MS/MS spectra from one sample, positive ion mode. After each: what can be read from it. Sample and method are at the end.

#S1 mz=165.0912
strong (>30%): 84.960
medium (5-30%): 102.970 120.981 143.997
Tentative composition C10H13O2+. This spectrum alone may not be enough to confirm it. Some main peaks are unassigned, so the spectrum may be mixed. tR 1.7 min.

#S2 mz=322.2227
strong (>30%): 167.107 [C10H15O2+ loss of C5H17NO4] 85.065 [C5H9O+] 185.118
medium (5-30%): 121.101 [C9H13+] 149.096 [C10H13O+ loss of C5H19NO5] 109.065 [C7H9O+] 168.110 139.112 [C9H15O+ loss of C6H17NO5] 143.071 [C7H11O3+ loss of C8H21NO3]
weak (<5%): 86.068
Likely formula C15H28O6 ([M+NH4]+, ion C15H32NO6+). (p = 0.89). tR 1.7 min.

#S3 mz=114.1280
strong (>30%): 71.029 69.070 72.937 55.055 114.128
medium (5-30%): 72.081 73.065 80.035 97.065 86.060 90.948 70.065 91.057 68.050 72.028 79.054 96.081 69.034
Likely formula C7H15N ([M+H]+, ion C7H16N+). tR 1.8 min.

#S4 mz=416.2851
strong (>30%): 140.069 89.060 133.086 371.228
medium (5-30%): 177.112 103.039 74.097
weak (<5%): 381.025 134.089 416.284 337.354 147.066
Neutral losses: C2H7N to 371.228. Fragments with one fitting formula: 133.086 C6H13O3+, 103.039 C4H7O3+, 89.060 C4H9O2+, 74.097 C4H12N+. Often a marker: 133.086 (polyethylene glycol unit), 89.060 (polyethylene glycol unit); isomers are possible. No confident formula. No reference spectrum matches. tR 2.0 min.

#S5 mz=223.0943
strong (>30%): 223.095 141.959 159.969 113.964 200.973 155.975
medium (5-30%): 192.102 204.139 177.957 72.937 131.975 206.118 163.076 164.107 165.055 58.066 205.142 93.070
Ion formula C10H16NaO4+; adduct and structure open. This ion alone may not settle the call. Some main peaks are unassigned, so the spectrum may be mixed. tR 2.0 min.

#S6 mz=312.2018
strong (>30%): 87.044 [C4H7O2+] 89.060 [C4H9O2+] 133.086 [C6H13O3+ loss of C7H17NO4] 312.202 [C13H30NO7+ precursor] 131.071 [C6H11O3+ loss of C7H19NO4]
medium (5-30%): 175.097 103.075 [C5H11O2+] 177.112 [C8H17O4+ loss of C5H13NO3] 209.139 [C9H21O5+ loss of C4H9NO2] 59.050 [C3H7O+] 107.070 [C4H11O3+]
Likely formula C13H26O7 ([M+NH4]+, ion C13H30NO7+). (p = 0.79). tR 2.0 min.
Possible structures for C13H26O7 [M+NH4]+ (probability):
- COCCOCCOCCOCCOCCC(=O)OC 0.29
- OCCOCCOCCOCCOCCOCC1CO1 0.04
- COCCOCCOCCOCCOCCOCC=O 0.04
- other 0.63

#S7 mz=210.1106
strong (>30%): 210.110 [C9H17NNaO3+ precursor]
medium (5-30%): 99.044 [C5H7O2+ loss of C4H10NNaO] 73.065 [C4H9O+ loss of C5H8NNaO2] 80.948 151.075 [C9H11O2+ loss of H6NNaO] 133.101 193.123 135.081 [C9H11O+ loss of H6NNaO2] 113.060 [C6H9O2+ loss of C3H8NNaO] 153.091 [C9H13O2+ loss of H4NNaO] 193.086 165.091 138.128 175.112 86.956 109.065 [C7H9O+ loss of C2H8NNaO2] 93.070 [C7H9+ loss of C2H8NNaO3] 151.112
Tentative composition C9H17NNaO3+. This ion alone may not settle the call. (p = 0.71). tR 2.1 min.

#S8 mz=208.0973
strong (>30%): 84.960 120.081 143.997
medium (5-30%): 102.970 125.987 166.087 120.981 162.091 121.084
N-acetylphenylalanine, CC(=O)NC(Cc1ccccc1)C(=O)O; C11H13NO3, [M+H]+. No standard was run. Some main peaks are unassigned, so the spectrum may be mixed. tR 2.2 min.

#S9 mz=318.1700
strong (>30%): 136.076 [C8H10NO+ loss of C10H14O3] 109.101 [C8H13+] 129.055 [C6H9O3+ loss of C12H15NO] 84.081 [C5H10N+] 86.097 [C5H12N+] 129.102 173.118 [C9H17O3+ loss of C9H7NO] 119.049 [C8H7O+ loss of C10H17NO3]
medium (5-30%): 91.054 [C7H7+] 110.071 69.034 [C4H5O+] 67.055 [C5H7+] 111.044 [C6H7O2+] 83.049 [C5H7O+] 81.034 [C5H5O+] 80.948 132.102 [C6H14NO2+ loss of C12H10O2] 137.097 [C9H13O+ loss of C9H11NO3]
Tentative composition C18H24NO4+. (p = 0.84). tR 2.4 min.

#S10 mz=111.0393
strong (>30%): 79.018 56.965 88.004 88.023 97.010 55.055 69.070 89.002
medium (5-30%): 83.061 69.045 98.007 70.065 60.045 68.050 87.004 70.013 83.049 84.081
Fragments with one fitting formula: 60.045 C2H6NO+. No confident formula. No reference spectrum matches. tR 2.5 min.

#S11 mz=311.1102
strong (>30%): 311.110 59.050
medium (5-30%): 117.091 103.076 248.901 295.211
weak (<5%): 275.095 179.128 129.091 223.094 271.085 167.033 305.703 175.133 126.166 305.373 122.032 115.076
Fragments with one fitting formula: 129.091 C7H13O2+, 117.091 C6H13O2+, 103.076 C5H11O2+, 59.050 C3H7O+. No confident formula. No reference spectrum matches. tR 2.5 min.

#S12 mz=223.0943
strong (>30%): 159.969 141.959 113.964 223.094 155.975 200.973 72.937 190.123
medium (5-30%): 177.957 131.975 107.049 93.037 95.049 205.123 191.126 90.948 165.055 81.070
Tentative composition C10H16NaO4+. This ion alone may not settle the call. Some main peaks are unassigned, so the spectrum may be mixed. tR 2.5 min.

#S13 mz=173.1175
strong (>30%): 109.101 [C8H13+ loss of CH2O2 + H2O]
medium (5-30%): 67.055 [C5H7+ loss of C4H10O3] 110.105 150.014 95.086 [C7H11+ loss of C2H6O3] 149.941 137.096 [C9H13O+ loss of 2 H2O] 145.097 113.096 [C7H13O+ loss of C2H4O2]
weak (<5%): 122.020 86.097
Likely formula C9H16O3 ([M+H]+, ion C9H17O3+). (p = 0.86). tR 2.7 min.

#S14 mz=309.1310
strong (>30%): 59.050 [C3H7O+]
medium (5-30%): 309.131 [C14H22NaO6+ precursor] 117.091 [C6H13O2+ loss of C8H9NaO4] 274.092 121.029 [C7H5O2+ loss of C7H17NaO4] 57.034 [C3H5O+] 245.070 167.034 [C8H7O4+ loss of C6H15NaO2]
Likely formula C14H22O6 ([M+Na]+, ion C14H22NaO6+). This ion alone may not settle the call. (p = 0.73). tR 2.7 min.

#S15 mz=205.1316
strong (>30%): 205.132 [C10H18N2NaO+ precursor] 178.121 [C9H17NNaO+ loss of HCN]
medium (5-30%): 141.055 116.053 146.061 163.112
weak (<5%): 188.071 147.081
Ion formula C10H18N2NaO+; adduct and structure open. This scan alone may not settle the call. (p = 0.93). tR 2.8 min.

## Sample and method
Species: Mus musculus
Acquired on: Q Exactive
Study design: Plasma from mice raised for 10 weeks under normal oxygen, intermittent hypoxia or intermittent hypercapnia, as a model of obstructive sleep apnea.
Material: blood plasma
Time: 10 weeks
Title: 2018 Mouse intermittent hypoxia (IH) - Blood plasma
